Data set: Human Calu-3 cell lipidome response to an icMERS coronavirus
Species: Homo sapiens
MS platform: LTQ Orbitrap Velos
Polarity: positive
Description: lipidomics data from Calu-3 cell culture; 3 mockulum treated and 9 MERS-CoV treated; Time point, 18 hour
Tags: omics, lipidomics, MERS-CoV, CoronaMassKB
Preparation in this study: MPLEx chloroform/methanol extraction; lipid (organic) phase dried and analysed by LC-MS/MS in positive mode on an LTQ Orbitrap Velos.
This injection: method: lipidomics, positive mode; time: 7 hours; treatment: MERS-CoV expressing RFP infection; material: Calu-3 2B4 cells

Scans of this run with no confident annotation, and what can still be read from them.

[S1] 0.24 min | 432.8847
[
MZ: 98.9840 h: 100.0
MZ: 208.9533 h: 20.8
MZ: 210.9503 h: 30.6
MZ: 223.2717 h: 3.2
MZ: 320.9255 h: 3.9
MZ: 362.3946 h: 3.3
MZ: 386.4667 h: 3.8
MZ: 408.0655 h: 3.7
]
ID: Likely inorganic or metal-containing ion. Confidence 0.80.

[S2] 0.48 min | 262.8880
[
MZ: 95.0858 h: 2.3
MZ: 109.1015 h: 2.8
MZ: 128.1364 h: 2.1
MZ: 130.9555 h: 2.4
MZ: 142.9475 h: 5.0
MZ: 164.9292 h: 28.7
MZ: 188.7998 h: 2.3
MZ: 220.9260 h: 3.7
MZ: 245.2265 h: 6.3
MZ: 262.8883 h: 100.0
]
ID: Likely inorganic or metal-containing ion. Confidence 0.80.

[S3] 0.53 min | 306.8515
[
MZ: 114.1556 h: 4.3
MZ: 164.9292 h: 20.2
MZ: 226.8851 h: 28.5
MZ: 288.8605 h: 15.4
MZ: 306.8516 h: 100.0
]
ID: Likely inorganic or metal-containing ion. This scan alone may not settle the call. Confidence 0.78.

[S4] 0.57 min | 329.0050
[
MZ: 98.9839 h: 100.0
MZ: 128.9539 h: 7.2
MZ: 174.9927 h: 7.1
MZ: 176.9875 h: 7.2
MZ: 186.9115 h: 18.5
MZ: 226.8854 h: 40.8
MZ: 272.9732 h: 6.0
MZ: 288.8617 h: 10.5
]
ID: Likely inorganic or metal-containing ion. Confidence 0.80.

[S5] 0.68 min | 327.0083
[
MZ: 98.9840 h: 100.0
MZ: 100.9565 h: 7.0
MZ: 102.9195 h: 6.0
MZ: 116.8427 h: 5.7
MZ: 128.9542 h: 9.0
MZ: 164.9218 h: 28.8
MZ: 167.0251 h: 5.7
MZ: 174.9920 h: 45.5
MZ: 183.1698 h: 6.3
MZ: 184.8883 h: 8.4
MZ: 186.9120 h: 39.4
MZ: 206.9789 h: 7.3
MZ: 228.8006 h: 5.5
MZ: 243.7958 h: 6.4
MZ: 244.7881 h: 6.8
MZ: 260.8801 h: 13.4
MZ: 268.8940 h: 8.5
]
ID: Best ion formula, uncertain: C9H19Cl3O4P+. Likely class: Organic phosphoric acids and derivatives. Confidence 0.57.
Structure candidates for C9H18Cl3O4P [M+H]+, most likely first: 0.20 Tris(1-chloro-2-propyl)phosphate, CC(CCl)OP(=O)(OC(C)CCl)OC(C)CCl; 0.80 other

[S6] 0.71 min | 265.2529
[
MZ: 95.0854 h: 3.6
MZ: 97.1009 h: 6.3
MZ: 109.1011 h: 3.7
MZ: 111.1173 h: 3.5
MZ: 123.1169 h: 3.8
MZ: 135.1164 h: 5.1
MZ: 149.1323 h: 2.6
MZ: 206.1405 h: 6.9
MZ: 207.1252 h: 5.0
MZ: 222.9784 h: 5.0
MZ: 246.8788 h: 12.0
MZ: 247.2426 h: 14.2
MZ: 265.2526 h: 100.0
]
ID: Likely the lipid FA 18:1 (C18H34O2, [M+H-H2O]+). Confidence 0.75.
Peak assignments: 265.2526 precursor; 247.2426 C18H31+ loss of H2O; 149.1323 C11H17+ loss of C7H16O; 135.1164 C10H15+ loss of C8H18O; 123.1169 C9H15+ loss of C9H18O; 111.1173 C8H15+ loss of C10H18O; 109.1011 C8H13+ loss of C10H20O; 97.1009 C7H13+ loss of C11H20O; 95.0854 C7H11+ loss of C11H22O

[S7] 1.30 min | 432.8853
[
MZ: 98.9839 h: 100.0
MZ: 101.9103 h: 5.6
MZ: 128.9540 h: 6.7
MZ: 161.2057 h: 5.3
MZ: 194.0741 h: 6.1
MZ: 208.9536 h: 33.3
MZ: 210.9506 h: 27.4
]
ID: Likely inorganic or metal-containing ion. Confidence 0.80.

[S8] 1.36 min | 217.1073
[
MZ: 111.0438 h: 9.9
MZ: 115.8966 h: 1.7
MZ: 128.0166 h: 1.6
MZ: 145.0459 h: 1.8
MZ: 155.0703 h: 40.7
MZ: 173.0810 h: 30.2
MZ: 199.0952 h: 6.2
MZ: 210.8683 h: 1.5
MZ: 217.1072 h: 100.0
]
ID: Candidate ion formulas, none certain: C10H17O5+ (66% of fragment height). If right, neutral C10H16O5, [M+H]+. Assuming C10H17O5+: assigned ions: 173.0810 C8H13O4+, 155.0703 C8H11O3+, 111.0438 C6H7O2+.

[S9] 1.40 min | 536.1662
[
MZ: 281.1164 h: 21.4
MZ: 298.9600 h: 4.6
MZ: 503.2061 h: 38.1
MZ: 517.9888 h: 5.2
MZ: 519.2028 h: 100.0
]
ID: Likely siloxane background ion. This scan alone may not settle the call. Confidence 0.93.

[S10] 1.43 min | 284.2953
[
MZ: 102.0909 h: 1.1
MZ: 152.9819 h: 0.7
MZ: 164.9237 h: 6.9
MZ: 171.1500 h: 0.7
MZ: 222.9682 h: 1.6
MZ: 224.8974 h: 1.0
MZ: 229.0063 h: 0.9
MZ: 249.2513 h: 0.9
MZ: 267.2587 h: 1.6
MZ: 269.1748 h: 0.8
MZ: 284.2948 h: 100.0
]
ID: Best ion formula, uncertain: C18H38NO+.

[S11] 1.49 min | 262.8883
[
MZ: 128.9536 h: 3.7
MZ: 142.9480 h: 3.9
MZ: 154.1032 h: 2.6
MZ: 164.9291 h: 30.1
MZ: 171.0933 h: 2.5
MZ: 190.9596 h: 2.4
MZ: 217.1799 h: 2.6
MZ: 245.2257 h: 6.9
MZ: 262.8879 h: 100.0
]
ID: Likely inorganic or metal-containing ion. Confidence 0.80.

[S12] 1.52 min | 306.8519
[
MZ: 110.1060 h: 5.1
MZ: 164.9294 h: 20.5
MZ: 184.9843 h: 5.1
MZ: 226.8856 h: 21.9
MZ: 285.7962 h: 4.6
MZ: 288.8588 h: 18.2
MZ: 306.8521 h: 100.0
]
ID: Likely inorganic or metal-containing ion. This scan alone may not settle the call. Confidence 0.78.

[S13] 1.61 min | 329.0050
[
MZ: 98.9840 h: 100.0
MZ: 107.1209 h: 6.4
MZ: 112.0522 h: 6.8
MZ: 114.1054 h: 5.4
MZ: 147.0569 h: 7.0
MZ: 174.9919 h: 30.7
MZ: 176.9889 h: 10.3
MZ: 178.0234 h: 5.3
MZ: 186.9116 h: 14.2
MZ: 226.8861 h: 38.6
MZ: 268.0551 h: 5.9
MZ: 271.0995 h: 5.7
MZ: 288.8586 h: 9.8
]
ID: Likely inorganic or metal-containing ion. Confidence 0.80.

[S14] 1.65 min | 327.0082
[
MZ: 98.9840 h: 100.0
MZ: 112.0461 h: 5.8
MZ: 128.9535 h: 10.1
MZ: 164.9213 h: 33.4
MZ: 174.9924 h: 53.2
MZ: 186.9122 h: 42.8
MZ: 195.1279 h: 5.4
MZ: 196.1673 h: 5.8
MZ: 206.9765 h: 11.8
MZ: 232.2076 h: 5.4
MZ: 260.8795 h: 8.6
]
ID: Best ion formula, uncertain: C9H19Cl3O4P+.

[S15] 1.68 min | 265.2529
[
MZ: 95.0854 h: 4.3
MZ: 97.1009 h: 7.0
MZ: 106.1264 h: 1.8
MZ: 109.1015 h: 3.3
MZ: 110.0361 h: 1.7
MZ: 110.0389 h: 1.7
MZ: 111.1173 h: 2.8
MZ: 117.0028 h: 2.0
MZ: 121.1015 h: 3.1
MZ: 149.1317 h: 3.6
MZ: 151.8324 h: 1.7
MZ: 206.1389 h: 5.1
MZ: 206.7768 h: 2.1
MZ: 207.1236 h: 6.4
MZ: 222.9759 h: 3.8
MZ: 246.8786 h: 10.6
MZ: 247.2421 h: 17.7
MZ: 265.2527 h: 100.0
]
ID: Likely the lipid FA 18:1 (C18H34O2, [M+H-H2O]+). Confidence 0.73.
Peak assignments: 265.2527 precursor; 247.2421 C18H31+ loss of H2O; 149.1317 C11H17+ loss of C7H16O; 121.1015 C9H13+ loss of C9H20O; 111.1173 C8H15+ loss of C10H18O; 109.1015 C8H13+ loss of C10H20O; 97.1009 C7H13+ loss of C11H20O; 95.0854 C7H11+ loss of C11H22O

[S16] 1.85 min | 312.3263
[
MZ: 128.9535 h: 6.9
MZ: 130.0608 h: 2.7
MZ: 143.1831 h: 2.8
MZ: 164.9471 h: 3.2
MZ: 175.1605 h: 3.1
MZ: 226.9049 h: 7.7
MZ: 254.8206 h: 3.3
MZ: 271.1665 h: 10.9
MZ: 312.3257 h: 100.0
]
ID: The ion is C20H42NO+. This scan alone may not settle the call.

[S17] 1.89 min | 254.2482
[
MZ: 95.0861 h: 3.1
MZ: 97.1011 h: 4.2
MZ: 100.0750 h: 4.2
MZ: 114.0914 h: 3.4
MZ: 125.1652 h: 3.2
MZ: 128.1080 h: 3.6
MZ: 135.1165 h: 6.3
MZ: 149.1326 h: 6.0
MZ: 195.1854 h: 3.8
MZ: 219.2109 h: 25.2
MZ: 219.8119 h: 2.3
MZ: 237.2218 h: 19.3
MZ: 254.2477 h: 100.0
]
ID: C16H32NO+; most likely C16H31NO as [M+H]+. No structure assigned. Likely class: Fatty Acyls. Confidence 0.85.
Peak assignments: 254.2477 precursor; 237.2218 C16H29O+ loss of NH3; 219.2109 C16H27+ loss of H2O + NH3; 135.1165 C10H15+ loss of C6H17NO; 114.0914 C6H12NO+ loss of C10H20; 100.0750 C5H10NO+ loss of C11H22; 97.1011 C7H13+ loss of C9H19NO; 95.0861 C7H11+ loss of C9H21NO

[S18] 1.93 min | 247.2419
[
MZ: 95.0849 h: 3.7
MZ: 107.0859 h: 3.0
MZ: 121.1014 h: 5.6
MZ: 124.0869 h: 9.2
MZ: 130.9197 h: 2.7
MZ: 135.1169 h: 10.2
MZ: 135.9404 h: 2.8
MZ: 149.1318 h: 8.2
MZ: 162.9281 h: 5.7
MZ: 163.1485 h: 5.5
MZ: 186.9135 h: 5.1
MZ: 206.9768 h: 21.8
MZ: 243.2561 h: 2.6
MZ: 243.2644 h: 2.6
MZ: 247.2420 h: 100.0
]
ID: The ion is C18H31+. Another ion of the same compound would help confirm this.

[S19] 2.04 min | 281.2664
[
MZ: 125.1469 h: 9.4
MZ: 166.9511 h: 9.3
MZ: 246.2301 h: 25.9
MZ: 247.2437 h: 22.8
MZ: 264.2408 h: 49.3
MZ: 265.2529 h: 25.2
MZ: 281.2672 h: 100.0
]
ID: Best ion formula, uncertain: C18H34NO+. The selected precursor is its M+1 isotope peak.

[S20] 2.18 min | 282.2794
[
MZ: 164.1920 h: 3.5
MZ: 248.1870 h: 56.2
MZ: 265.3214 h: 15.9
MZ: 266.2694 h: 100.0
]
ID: Best ion formula, uncertain: C18H36NO+. This scan alone may not settle the call. Much of the strong signal is not assigned to this ion.

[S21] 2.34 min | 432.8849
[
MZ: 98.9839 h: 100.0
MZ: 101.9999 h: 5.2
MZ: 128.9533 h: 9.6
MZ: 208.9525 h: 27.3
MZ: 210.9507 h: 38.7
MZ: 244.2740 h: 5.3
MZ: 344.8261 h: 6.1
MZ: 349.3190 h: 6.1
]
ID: Likely inorganic or metal-containing ion. Confidence 0.80.

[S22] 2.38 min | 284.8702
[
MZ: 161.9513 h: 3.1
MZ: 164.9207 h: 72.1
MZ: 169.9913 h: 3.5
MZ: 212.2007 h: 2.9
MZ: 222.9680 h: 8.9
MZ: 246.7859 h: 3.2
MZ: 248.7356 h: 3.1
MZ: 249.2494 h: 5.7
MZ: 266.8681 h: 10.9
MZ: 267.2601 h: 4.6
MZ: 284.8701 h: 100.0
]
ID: Likely inorganic or metal-containing ion. Confidence 0.80.
